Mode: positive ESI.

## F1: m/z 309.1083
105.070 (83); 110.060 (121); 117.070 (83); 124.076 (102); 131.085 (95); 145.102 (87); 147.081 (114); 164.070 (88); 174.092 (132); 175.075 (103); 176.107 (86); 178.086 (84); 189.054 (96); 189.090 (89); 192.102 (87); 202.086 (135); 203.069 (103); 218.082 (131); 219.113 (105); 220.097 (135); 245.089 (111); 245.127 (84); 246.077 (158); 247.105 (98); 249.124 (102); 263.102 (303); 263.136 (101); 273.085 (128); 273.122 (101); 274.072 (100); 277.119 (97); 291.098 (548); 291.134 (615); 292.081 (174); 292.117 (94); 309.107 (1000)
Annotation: Likely formula C14H16N2O6 ([M+H]+, ion C14H17N2O6+). (p = 0.83). Elutes at 85 s.
Chance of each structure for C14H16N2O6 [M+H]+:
- Indicaxanthin, O=C([O-])C1=CC(=CC=[N+]2CCCC2C(=O)O)CC(C(=O)O)N1: 0.10
- not listed: 0.90
Peak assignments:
- 309.107 C14H17N2O6+ (precursor)
- 292.081 C14H14NO6+
- 291.098 C14H15N2O5+
- 274.072 C14H12NO5+
- 246.077 C13H12NO4+
- 220.097 C12H14NO3+
- 219.113 C12H15N2O2+
- 218.082 C12H12NO3+
- 202.086 C12H12NO2+
- 192.102 C11H14NO2+
- 189.054 C11H9O3+
- 178.086 C10H12NO2+
- 176.107 C11H14NO+
- 175.075 C11H11O2+
- 174.092 C11H12NO+
- 164.070 C9H10NO2+
- 147.081 C10H11O+
- 145.102 C11H13+
- 131.085 C10H11+
- 124.076 C7H10NO+
- 117.070 C9H9+
- 110.060 C6H8NO+
- 105.070 C8H9+

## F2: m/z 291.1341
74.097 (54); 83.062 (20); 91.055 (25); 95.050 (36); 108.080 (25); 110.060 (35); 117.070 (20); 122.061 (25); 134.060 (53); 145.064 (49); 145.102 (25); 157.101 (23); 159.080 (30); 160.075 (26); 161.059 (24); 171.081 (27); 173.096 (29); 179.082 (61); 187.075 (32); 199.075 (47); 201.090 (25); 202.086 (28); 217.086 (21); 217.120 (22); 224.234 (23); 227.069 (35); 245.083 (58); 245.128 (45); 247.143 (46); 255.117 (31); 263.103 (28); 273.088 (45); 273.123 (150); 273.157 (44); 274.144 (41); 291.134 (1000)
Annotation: The ion is C15H19N2O4+. Elutes at 87 s.

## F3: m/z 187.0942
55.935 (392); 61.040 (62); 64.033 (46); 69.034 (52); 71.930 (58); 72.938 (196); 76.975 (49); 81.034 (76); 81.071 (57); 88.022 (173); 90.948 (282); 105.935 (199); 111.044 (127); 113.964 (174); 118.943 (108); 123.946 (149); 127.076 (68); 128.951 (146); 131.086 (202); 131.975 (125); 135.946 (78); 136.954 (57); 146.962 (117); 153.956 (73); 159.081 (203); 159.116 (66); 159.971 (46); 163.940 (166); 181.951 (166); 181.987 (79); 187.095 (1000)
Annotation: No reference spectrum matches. No formula scored well. Fragments with one fitting formula: 111.044 C6H7O2+. Elutes at 92 s.

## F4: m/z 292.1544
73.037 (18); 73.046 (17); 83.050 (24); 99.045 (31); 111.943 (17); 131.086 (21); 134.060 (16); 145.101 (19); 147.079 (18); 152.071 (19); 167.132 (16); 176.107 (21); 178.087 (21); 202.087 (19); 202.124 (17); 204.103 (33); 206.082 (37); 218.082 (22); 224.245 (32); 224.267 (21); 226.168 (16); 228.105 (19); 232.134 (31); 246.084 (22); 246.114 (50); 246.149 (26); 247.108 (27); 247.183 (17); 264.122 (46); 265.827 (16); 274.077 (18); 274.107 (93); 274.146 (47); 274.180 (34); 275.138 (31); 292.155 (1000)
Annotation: Likely formula C16H21NO4 ([M+H]+, ion C16H22NO4+). Elutes at 93 s.

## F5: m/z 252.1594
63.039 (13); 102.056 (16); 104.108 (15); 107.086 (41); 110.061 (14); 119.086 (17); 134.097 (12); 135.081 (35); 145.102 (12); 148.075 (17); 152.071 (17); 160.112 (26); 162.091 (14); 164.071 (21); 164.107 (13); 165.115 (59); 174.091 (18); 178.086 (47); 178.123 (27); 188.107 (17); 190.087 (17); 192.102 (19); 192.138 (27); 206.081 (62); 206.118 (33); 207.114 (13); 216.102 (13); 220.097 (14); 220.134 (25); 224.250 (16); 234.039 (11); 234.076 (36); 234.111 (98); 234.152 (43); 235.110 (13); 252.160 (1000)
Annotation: The ion is C14H22NO3+. (p = 0.99). Elutes at 100 s.
Peak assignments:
- 252.160 C14H22NO3+ (precursor)
- 220.134 C13H18NO2+
- 206.118 C12H16NO2+
- 192.138 C12H18NO+
- 192.102 C11H14NO2+
- 190.087 C11H12NO2+
- 188.107 C12H14NO+
- 178.123 C11H16NO+
- 178.086 C10H12NO2+
- 174.091 C11H12NO+
- 165.115 C10H15NO+•
- 164.107 C10H14NO+
- 164.071 C9H10NO2+
- 162.091 C10H12NO+
- 160.112 C11H14N+
- 152.071 C8H10NO2+
- 148.075 C9H10NO+
- 145.102 C11H13+
- 135.081 C9H11O+
- 134.097 C9H12N+
- 119.086 C9H11+
- 110.061 C6H8NO+
- 107.086 C8H11+
- 104.108 C5H14NO+
- 102.056 C4H8NO2+

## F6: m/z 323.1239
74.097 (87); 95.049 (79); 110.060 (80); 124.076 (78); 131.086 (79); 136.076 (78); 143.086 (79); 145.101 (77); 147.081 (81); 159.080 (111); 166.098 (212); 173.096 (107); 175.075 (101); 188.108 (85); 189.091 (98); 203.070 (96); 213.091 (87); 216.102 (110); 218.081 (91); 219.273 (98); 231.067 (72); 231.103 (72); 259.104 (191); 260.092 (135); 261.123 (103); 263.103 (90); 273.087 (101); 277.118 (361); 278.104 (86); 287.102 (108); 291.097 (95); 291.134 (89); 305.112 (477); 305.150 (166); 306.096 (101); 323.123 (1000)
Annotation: The ion is C15H19N2O6+. A better scan would help confirm this. (p = 0.97). Elutes at 102 s.
Peak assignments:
- 323.123 C15H19N2O6+ (precursor)
- 291.097 C14H15N2O5+
- 278.104 C14H16NO5+
- 273.087 C14H13N2O4+
- 263.103 C13H15N2O4+
- 261.123 C14H17N2O3+
- 260.092 C14H14NO4+
- 231.103 C14H15O3+
- 216.102 C13H14NO2+
- 213.091 C14H13O2+
- 203.070 C12H11O3+
- 189.091 C12H13O2+
- 188.108 C12H14NO+
- 175.075 C11H11O2+
- 173.096 C12H13O+
- 159.080 C11H11O+
- 147.081 C10H11O+
- 145.101 C11H13+
- 143.086 C11H11+
- 136.076 C8H10NO+
- 131.086 C10H11+
- 124.076 C7H10NO+
- 110.060 C6H8NO+
- 95.049 C6H7O+
- 74.097 C4H12N+

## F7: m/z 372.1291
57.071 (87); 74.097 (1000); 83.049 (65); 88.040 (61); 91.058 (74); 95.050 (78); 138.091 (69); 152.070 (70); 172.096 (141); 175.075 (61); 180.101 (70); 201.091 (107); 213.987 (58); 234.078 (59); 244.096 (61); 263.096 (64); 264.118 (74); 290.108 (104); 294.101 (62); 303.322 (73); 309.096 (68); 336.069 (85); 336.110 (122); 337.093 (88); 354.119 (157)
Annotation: Best ion formula, uncertain: C16H22NO9+. (p = 0.82). Elutes at 104 s.
Peak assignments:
- 354.119 C16H20NO8+
- 337.093 C16H17O8+
- 201.091 C13H13O2+
- 180.101 C10H14NO2+
- 175.075 C11H11O2+
- 172.096 C8H14NO3+
- 152.070 C8H10NO2+
- 138.091 C8H12NO+
- 95.050 C6H7O+
- 88.040 C3H6NO2+
- 83.049 C5H7O+
- 74.097 C4H12N+
- 57.071 C4H9+

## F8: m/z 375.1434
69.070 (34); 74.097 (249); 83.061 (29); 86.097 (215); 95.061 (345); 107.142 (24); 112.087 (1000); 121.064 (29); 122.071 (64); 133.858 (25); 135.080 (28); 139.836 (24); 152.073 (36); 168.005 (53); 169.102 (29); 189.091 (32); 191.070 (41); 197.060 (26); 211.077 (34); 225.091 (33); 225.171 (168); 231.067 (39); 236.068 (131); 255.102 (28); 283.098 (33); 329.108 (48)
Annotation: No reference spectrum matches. No formula scored well. Fragments with one fitting formula: 122.071 C6H8N3+, 112.087 C5H10N3+, 95.061 C5H7N2+, 86.097 C5H12N+. Elutes at 105 s.

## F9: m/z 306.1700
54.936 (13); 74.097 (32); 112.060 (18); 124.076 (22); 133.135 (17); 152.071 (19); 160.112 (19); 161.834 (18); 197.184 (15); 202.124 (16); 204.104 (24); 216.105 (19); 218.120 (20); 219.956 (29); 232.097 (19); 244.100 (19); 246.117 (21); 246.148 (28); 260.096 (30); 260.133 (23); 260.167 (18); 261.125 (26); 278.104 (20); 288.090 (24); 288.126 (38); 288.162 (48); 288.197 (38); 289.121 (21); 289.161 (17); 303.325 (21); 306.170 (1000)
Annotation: Best ion formula, uncertain: C17H24NO4+. Elutes at 107 s.

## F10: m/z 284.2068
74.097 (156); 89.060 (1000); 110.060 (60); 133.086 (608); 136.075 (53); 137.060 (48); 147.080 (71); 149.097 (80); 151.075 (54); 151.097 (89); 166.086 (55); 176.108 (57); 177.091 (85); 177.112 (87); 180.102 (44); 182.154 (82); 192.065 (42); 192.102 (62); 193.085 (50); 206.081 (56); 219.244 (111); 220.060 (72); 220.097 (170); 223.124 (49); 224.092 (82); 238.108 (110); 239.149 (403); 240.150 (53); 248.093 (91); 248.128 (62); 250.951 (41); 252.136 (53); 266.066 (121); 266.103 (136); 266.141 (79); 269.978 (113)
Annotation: Likely formula C12H26O6 ([M+NH4]+, ion C12H30NO6+). (p = 0.80). Elutes at 107 s.
Peak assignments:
- 239.149 C10H23O6+
- 182.154 C11H20NO+
- 151.097 C6H15O4+
- 151.075 C9H11O2+
- 149.097 C10H13O+
- 147.080 C10H11O+
- 137.060 C8H9O2+
- 133.086 C6H13O3+
- 89.060 C4H9O2+

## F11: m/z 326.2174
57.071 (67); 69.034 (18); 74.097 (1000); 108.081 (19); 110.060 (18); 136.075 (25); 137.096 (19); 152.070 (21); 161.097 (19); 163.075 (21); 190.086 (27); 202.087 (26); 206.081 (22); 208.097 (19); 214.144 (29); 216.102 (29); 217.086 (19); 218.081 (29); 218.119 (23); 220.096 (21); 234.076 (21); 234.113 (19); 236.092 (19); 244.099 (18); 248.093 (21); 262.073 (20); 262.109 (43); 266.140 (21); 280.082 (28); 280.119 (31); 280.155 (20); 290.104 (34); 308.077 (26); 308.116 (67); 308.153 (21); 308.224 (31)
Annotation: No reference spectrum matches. Formula candidates: C14H32NO7+, score 0.14. Fragments with one fitting formula: 74.097 C4H12N+. Elutes at 108 s.

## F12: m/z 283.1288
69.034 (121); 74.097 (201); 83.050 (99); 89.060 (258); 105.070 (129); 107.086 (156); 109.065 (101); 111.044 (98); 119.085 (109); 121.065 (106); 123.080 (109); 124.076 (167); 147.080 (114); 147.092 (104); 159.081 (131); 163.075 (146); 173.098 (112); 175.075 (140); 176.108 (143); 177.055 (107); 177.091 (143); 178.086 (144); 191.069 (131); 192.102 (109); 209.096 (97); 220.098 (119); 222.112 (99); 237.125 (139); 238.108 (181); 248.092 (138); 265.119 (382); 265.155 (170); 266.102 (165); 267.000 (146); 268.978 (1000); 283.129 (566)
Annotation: Best ion formula, uncertain: C13H19N2O5+. (p = 0.55). Elutes at 109 s.
Peak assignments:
- 283.129 C13H19N2O5+ (precursor)
- 265.119 C13H17N2O4+
- 248.092 C13H14NO4+
- 238.108 C12H16NO4+
- 237.125 C12H17N2O3+
- 220.098 C12H14NO3+
- 192.102 C11H14NO2+
- 178.086 C10H12NO2+
- 177.091 C11H13O2+
- 177.055 C10H9O3+
- 176.108 C11H14NO+
- 175.075 C11H11O2+
- 173.098 C12H13O+
- 163.075 C10H11O2+
- 159.081 C11H11O+
- 147.092 C9H11N2+
- 147.080 C10H11O+
- 124.076 C7H10NO+
- 123.080 C8H11O+
- 121.065 C8H9O+
- 119.085 C9H11+
- 111.044 C6H7O2+
- 109.065 C7H9O+
- 107.086 C8H11+
- 105.070 C8H9+
- 89.060 C4H9O2+
- 83.050 C5H7O+
- 74.097 C4H12N+
- 69.034 C4H5O+

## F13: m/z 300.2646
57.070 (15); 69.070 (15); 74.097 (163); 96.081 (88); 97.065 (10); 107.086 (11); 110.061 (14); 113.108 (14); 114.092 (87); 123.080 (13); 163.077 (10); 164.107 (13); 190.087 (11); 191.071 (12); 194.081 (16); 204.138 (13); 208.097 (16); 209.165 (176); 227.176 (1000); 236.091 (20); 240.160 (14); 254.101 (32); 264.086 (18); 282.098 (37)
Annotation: Best ion formula, uncertain: C16H34N3O2+. (p = 0.67). Elutes at 113 s.
Peak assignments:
- 227.176 C12H23N2O2+
- 114.092 C6H12NO+
- 96.081 C6H10N+
- 74.097 C4H12N+

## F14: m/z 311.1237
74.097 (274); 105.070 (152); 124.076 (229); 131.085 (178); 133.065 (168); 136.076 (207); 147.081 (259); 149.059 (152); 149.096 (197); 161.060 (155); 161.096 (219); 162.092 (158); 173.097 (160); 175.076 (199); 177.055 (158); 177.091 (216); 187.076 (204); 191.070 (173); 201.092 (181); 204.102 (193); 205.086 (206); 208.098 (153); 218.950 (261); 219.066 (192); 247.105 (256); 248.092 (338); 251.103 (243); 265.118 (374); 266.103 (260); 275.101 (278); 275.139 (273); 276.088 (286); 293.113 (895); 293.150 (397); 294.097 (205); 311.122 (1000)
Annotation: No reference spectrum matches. No formula scored well. Neutral losses: H2O to 293.113, H2O + NH3 to 276.088, CH3NO to 266.103, C2H4O2 to 251.103. Fragments with one fitting formula: 161.096 C11H13O+, 149.096 C10H13O+, 136.076 C8H10NO+, 133.065 C9H9O+, 131.085 C10H11+, 124.076 C7H10NO+, 105.070 C8H9+, 74.097 C4H12N+. Elutes at 113 s.

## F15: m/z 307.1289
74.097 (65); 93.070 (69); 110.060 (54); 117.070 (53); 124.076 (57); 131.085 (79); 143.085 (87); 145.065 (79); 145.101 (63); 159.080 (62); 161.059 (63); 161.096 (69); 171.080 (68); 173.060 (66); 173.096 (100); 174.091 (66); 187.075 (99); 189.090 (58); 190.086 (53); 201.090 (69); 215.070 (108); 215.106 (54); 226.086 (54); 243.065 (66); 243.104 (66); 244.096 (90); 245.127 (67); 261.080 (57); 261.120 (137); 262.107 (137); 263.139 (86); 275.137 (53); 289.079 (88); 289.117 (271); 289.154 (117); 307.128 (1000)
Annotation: Best ion formula, uncertain: C15H19N2O5+. A better scan would help confirm this. (p = 0.86). Elutes at 113 s.
Peak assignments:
- 307.128 C15H19N2O5+ (precursor)
- 263.139 C14H19N2O3+
- 243.065 C14H11O4+
- 215.070 C13H11O3+
- 190.086 C11H12NO2+
- 187.075 C12H11O2+
- 174.091 C11H12NO+
- 173.096 C12H13O+
- 173.060 C11H9O2+
- 171.080 C12H11O+
- 161.096 C11H13O+
- 145.101 C11H13+
- 145.065 C10H9O+
- 143.085 C11H11+
- 131.085 C10H11+
- 124.076 C7H10NO+
- 117.070 C9H9+
- 110.060 C6H8NO+
- 93.070 C7H9+
- 74.097 C4H12N+

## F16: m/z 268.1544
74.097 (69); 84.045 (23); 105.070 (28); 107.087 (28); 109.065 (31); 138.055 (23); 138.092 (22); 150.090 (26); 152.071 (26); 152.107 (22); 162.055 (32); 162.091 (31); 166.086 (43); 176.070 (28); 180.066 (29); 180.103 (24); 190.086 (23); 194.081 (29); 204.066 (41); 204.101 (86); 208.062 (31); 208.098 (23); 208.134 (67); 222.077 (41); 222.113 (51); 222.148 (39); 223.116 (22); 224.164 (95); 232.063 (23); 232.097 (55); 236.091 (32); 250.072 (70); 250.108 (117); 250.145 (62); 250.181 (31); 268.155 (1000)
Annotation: The ion is C14H22NO4+. A better scan would help confirm this. Elutes at 114 s.

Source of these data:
Source given for the study: environmental samples
MS platform: Q Exactive HF
Preparation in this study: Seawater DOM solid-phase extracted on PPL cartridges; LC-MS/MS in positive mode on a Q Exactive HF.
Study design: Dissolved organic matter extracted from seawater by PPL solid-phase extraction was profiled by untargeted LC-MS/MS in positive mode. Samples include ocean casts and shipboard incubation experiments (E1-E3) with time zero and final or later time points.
Sample metadata: extract: PPL solid-phase extraction; material: seawater dissolved organic matter; method: LC-MS/MS positive mode, Q Exactive HF; setting: incubation experiment E3
Title: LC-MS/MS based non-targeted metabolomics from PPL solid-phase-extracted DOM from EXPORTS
